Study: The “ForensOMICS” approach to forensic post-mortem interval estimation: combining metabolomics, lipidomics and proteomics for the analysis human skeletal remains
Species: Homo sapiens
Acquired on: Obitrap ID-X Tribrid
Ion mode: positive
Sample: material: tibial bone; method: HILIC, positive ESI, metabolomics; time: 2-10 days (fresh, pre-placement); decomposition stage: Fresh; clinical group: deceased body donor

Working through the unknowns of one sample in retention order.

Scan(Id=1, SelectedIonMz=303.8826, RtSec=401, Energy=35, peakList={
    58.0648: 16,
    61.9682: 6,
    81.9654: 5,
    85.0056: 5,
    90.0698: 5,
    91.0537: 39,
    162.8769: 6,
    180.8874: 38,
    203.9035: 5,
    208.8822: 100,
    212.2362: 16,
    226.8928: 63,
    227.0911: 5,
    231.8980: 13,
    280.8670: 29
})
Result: Reads as inorganic or metal-containing ion. The spectrum may be mixed.

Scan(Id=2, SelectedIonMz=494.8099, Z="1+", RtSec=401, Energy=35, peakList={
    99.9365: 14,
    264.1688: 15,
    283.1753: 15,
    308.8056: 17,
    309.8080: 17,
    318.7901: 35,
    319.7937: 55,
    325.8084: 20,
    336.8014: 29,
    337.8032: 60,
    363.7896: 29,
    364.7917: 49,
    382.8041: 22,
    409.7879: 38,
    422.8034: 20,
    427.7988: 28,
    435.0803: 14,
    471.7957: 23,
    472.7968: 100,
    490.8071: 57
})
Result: Reads as inorganic or metal-containing ion.

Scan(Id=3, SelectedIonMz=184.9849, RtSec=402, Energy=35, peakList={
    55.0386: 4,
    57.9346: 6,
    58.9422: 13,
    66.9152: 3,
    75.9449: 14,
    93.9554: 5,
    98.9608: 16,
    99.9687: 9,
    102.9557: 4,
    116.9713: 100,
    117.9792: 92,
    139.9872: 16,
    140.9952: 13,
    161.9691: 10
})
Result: Reads as inorganic or metal-containing ion.

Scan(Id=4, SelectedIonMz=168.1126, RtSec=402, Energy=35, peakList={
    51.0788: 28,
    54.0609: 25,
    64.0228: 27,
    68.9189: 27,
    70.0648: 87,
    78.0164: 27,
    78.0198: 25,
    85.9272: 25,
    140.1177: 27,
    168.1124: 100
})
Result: Mass differences fit CO to 140.1177. Assigned ions: 140.1177 C7H14N3+, 70.0648 C4H8N+. Best ion formula, uncertain: C8H14N3O+.

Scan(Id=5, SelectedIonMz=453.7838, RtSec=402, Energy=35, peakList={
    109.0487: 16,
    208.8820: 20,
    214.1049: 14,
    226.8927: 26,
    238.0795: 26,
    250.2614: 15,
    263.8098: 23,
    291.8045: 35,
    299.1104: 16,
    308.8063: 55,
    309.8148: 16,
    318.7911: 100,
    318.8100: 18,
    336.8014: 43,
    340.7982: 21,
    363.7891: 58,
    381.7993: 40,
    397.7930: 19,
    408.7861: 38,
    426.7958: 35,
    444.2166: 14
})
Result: Reads as inorganic or metal-containing ion.

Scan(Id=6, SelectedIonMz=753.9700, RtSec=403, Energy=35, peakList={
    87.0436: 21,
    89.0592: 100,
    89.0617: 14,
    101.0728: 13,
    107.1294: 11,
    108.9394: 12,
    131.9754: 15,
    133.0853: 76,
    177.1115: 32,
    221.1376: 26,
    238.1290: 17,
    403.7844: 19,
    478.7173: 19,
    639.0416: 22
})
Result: Unknown. The spectrum may be mixed.

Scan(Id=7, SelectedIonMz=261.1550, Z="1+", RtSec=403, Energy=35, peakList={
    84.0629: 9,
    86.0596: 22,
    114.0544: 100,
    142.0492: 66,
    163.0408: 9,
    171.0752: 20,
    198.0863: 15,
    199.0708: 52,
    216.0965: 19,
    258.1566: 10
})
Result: Mass differences fit C2H7N to 216.0965. Fragment formulas: 216.0965 C8H14N3O4+, 198.0863 C8H12N3O3+, 171.0752 C7H11N2O3+, 142.0492 C6H8NO3+, 114.0544 C5H8NO2+, 86.0596 C4H8NO+. Best ion formula, uncertain: C10H21N4O4+. Likely class: Carboxylic acids and derivatives.

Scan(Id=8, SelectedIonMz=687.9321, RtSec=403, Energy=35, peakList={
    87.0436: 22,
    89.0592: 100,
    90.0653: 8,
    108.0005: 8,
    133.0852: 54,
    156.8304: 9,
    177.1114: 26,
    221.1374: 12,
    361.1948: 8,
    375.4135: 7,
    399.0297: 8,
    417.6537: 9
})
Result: Unassigned. The spectrum may be mixed.

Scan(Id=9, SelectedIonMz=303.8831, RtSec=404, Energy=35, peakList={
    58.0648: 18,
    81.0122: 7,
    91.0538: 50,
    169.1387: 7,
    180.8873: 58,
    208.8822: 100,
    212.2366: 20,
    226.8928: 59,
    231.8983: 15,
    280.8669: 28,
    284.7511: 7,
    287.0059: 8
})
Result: Reads as inorganic or metal-containing ion.

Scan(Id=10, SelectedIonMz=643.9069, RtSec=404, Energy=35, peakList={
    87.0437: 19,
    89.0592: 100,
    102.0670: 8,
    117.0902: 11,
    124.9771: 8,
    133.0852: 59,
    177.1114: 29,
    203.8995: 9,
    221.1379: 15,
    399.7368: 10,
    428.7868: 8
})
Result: Unassigned. The spectrum may be mixed.

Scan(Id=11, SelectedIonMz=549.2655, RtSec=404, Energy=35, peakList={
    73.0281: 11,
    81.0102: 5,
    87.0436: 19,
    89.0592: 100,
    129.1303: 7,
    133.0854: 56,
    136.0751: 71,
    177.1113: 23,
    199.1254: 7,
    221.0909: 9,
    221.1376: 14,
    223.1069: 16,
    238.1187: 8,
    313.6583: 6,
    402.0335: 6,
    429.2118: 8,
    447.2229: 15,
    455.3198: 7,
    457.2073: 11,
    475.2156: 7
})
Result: Peaks explained: 136.0751 C8H10NO+, 133.0854 C6H13O3+, 89.0592 C4H9O2+. Best ion formula, uncertain: C25H37N6O8+. The spectrum may be mixed.

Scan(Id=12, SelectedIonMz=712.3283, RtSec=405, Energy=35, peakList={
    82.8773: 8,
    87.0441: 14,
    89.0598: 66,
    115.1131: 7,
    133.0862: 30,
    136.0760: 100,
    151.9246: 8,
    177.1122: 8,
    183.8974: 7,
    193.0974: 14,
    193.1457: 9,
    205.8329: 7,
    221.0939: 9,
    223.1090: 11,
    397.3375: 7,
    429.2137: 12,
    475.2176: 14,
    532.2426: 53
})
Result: Best ion formula, uncertain: C34H46N7O10+. The spectrum may be mixed.

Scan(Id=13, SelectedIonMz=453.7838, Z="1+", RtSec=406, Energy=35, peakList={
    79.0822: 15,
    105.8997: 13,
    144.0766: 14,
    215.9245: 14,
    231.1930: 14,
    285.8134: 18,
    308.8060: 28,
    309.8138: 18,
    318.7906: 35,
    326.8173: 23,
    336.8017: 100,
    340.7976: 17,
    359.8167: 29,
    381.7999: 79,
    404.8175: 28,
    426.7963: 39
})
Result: Reads as inorganic or metal-containing ion.

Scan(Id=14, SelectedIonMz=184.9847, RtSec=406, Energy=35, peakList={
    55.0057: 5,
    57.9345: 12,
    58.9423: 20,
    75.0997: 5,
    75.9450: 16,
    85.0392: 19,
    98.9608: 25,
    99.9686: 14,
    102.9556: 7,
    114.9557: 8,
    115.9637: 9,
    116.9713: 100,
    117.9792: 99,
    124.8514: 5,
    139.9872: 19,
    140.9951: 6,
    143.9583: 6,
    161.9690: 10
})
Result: Reads as inorganic or metal-containing ion.

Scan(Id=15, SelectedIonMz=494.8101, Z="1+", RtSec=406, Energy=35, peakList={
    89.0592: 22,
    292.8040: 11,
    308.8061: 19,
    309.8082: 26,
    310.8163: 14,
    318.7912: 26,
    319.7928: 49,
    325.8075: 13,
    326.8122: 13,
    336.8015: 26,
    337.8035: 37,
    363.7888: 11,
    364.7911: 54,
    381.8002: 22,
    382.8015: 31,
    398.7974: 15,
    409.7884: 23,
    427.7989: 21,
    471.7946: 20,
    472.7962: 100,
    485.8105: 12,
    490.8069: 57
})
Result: Reads as inorganic or metal-containing ion.

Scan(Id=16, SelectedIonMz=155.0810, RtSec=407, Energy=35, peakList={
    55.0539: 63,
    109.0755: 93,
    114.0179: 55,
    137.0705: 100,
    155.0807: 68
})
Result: Mass differences fit H2O to 137.0705, CH2O2 to 109.0755. Fragment formulas: 137.0705 C7H9N2O+, 109.0755 C6H9N2+, 55.0539 C4H7+. C7H11N2O2+; most likely C7H10N2O2 as [M+H]+. No structure assigned.
Candidates for C7H10N2O2 [M+H]+, with the chance of each: 3-(1H-imidazol-4-yl)-2-methylpropanoic acid, CC(Cc1c[nH]cn1)C(=O)O: 28%; 3-hydroxy-1,3,3a,4,5,6-hexahydropyrrolo[2,3-b]pyridin-2-one, O=C1NC2=NCCCC2C1O: 3%; none of these: 69%

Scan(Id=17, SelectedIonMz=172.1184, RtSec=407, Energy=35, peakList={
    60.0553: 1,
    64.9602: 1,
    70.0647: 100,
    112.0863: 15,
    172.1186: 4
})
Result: Main product ions: 112.0863 C5H10N3+, 70.0647 C4H8N+. C6H14N5O+; most likely C6H13N5O as [M+H]+. No structure assigned.
Candidates for C6H13N5O [M+H]+, with the chance of each: Moroxydine, N=C(N=C(N)N)N1CCOCC1: 16%; none of these: 84%

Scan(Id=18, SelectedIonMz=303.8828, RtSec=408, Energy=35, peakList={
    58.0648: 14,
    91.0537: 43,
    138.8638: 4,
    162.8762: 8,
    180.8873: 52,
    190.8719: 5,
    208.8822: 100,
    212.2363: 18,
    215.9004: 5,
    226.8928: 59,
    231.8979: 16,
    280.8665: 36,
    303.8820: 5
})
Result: Reads as inorganic or metal-containing ion.

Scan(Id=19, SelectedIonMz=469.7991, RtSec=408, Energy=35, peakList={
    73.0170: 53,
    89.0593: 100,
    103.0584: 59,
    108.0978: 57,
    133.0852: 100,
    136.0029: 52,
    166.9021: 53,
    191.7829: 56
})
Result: Reads as inorganic or metal-containing ion. This scan alone may not settle the call.

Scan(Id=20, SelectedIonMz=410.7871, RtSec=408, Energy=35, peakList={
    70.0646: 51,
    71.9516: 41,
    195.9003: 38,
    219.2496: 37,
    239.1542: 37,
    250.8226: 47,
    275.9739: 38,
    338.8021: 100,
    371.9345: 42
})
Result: Reads as inorganic or metal-containing ion.

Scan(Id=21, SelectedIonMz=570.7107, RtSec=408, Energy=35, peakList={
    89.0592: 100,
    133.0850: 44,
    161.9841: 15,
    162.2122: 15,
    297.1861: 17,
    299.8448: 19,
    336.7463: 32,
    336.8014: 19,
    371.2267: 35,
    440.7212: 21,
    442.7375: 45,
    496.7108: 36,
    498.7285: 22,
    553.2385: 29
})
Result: Reads as inorganic or metal-containing ion. This scan alone may not settle the call. The spectrum may be mixed.

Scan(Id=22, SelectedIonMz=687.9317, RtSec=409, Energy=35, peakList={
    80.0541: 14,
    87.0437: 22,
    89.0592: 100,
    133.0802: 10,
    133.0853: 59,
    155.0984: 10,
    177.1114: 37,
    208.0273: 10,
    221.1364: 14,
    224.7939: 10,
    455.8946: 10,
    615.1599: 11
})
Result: Not annotated. The spectrum may be mixed.
